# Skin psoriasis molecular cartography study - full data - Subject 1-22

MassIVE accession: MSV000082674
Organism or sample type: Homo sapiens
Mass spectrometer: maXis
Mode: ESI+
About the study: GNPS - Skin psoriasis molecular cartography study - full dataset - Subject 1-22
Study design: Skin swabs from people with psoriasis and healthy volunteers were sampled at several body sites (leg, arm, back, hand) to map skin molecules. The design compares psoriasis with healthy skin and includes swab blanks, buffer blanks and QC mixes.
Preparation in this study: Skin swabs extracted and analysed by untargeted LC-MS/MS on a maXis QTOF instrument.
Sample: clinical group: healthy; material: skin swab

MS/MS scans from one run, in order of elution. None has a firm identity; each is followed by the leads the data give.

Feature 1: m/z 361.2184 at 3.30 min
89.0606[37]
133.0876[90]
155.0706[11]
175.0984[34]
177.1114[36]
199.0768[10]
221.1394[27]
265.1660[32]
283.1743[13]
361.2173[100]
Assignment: Low-mass fragments fit 89.0606 C4H9O2+.

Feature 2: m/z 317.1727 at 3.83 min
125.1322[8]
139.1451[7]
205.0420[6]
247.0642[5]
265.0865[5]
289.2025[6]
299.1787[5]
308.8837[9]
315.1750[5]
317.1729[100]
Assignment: Best ion formula, uncertain: C19H25O4+. A better scan would help confirm this.

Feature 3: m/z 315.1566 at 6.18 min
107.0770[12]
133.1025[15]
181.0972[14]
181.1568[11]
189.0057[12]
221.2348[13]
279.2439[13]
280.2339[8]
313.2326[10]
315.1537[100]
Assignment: Best ion formula, uncertain: C17H24NaO4+. Another ion of the same compound would help confirm this.

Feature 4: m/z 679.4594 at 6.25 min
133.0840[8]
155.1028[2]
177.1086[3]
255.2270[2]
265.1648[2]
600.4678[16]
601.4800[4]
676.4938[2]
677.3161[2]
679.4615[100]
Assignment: The ion is C33H68NaO12+. Another ion of the same compound would help confirm this.

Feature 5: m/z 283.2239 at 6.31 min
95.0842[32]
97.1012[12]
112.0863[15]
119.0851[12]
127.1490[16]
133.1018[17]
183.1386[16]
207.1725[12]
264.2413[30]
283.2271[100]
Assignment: Low-mass fragments fit 127.1490 C9H19+.

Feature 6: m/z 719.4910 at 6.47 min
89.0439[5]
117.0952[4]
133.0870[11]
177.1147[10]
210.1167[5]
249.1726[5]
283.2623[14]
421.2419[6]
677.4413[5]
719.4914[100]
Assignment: Losses from the precursor: C3H6 to 677.4413.

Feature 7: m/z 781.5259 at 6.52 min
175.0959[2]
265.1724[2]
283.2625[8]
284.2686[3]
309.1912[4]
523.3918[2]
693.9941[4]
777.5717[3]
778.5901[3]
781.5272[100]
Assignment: Unknown.

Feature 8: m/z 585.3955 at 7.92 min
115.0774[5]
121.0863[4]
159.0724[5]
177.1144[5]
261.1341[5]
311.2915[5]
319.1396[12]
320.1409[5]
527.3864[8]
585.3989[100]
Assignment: Low-mass fragments fit 121.0863 C5H13O3+.
